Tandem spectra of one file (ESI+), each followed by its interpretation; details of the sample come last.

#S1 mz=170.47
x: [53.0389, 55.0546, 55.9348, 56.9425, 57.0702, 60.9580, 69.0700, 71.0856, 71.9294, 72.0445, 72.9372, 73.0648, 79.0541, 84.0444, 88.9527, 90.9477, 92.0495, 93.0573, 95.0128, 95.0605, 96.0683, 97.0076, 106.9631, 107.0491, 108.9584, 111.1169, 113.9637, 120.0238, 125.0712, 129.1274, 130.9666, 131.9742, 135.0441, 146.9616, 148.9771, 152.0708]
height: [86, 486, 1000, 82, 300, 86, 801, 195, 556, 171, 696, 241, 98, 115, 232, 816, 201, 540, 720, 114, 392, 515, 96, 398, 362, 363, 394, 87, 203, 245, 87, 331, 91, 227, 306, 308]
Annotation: No annotation. Retention time: 28.5 min.

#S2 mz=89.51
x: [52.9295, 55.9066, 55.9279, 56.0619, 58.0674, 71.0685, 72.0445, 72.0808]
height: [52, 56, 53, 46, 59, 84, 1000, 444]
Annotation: Unknown. Retention time: 28.5 min.

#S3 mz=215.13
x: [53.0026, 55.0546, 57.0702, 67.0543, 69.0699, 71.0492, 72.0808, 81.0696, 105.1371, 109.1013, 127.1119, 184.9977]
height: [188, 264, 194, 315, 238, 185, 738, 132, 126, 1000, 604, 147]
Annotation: Fragments with one fitting formula: 109.1013 C8H13+, 81.0696 C6H9+, 72.0808 C4H10N+, 69.0699 C5H9+, 67.0543 C5H7+, 57.0702 C4H9+, 55.0546 C4H7+. Retention time: 28.5 min.

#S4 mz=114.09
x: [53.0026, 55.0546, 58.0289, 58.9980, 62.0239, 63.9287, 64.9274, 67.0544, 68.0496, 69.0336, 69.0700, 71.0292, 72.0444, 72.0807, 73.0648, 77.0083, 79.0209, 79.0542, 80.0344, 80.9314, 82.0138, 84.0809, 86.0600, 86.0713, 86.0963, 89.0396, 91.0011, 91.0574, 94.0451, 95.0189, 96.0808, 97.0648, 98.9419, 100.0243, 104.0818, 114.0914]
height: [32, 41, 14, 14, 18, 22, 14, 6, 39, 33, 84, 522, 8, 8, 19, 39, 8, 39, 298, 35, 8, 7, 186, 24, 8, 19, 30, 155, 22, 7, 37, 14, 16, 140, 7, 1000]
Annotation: Fragments with one fitting formula: 96.0808 C6H10N+, 86.0600 C4H8NO+, 69.0700 C5H9+, 69.0336 C4H5O+, 68.0496 C4H6N+, 55.0546 C4H7+. Retention time: 28.5 min.

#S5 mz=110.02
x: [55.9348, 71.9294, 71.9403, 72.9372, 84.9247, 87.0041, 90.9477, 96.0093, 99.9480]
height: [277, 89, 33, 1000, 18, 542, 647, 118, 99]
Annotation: Reads as inorganic or metal-containing ion. Estimated probability 0.80. Retention time: 28.5 min.

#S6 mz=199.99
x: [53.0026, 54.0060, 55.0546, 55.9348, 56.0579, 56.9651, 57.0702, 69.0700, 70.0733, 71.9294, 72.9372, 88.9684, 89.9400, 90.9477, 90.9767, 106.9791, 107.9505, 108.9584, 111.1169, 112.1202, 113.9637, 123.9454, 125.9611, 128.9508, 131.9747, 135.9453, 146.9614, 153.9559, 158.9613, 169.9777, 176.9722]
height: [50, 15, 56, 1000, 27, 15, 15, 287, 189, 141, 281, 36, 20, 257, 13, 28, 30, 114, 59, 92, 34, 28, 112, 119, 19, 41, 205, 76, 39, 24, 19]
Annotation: Reads as inorganic or metal-containing ion. Estimated probability 0.80. Retention time: 28.5 min.

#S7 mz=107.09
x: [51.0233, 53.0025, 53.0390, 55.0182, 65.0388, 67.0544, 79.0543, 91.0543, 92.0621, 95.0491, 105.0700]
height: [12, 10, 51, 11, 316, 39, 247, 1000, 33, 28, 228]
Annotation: No confident match or formula. Retention time: 28.5 min.

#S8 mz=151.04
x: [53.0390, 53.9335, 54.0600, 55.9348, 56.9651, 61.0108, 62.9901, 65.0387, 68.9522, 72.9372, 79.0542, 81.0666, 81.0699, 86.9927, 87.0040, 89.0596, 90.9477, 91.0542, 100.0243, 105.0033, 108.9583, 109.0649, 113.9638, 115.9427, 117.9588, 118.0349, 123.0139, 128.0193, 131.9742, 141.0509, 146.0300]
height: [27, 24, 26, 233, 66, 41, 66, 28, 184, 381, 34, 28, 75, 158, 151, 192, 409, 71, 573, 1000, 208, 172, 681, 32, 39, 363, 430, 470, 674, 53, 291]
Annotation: Fragments with one fitting formula: 91.0542 C7H7+, 89.0596 C4H9O2+. Commonly read as 89.0596 (polyethylene glycol unit), though other structures fit. Retention time: 28.5 min.

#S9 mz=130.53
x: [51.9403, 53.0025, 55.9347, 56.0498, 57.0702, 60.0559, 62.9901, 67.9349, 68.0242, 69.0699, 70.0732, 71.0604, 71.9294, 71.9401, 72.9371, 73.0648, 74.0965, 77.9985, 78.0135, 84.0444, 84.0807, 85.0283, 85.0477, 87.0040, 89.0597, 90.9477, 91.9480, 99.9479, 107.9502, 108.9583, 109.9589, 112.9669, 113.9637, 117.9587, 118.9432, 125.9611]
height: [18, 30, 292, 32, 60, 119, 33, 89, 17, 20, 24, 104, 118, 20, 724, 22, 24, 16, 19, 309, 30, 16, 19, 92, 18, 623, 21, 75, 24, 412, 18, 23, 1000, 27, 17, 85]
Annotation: Reads as inorganic or metal-containing ion. Estimated probability 0.80. Retention time: 28.6 min.

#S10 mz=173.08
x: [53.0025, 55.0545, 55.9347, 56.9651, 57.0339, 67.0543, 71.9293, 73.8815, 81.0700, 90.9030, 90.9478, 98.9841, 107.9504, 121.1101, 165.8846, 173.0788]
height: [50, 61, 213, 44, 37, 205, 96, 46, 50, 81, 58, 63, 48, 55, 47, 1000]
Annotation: Fragments with one fitting formula: 81.0700 C6H9+, 67.0543 C5H7+, 57.0339 C3H5O+, 55.0545 C4H7+. Retention time: 28.5 min.

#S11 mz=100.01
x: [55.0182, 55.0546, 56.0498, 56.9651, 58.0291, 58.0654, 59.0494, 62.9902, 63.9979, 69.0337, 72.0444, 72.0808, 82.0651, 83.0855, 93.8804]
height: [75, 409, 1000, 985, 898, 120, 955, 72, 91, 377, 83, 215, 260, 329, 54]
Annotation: No annotation. Retention time: 28.5 min.

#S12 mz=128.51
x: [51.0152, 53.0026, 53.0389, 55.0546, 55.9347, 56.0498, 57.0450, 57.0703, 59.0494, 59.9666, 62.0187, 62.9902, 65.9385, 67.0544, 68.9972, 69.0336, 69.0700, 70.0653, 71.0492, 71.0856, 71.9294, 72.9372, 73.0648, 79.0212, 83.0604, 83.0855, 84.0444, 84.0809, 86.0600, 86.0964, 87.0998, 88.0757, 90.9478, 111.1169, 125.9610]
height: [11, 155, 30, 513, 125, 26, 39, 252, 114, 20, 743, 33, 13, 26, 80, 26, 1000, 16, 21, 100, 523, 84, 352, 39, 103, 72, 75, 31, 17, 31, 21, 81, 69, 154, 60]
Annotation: Not annotated. Retention time: 28.5 min.

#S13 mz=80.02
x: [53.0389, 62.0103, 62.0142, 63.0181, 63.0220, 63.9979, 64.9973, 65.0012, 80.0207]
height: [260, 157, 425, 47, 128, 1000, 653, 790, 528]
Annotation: No annotation. Retention time: 28.5 min.

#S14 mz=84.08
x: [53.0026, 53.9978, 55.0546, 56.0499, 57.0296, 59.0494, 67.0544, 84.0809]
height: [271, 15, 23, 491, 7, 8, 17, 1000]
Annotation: Fragments with one fitting formula: 56.0499 C3H6N+. Retention time: 28.6 min.

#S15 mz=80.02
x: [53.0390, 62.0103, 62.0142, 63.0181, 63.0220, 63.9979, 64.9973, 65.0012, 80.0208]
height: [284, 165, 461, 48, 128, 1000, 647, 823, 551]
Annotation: Not annotated. Retention time: 28.6 min.

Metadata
MS platform: Q Exactive
Method: MS/MS fragmentation, positive mode
Material: metabolite standard mixture 3 (sugars, organic acids, phosphates, nucleotides)
Run type: standard
Project: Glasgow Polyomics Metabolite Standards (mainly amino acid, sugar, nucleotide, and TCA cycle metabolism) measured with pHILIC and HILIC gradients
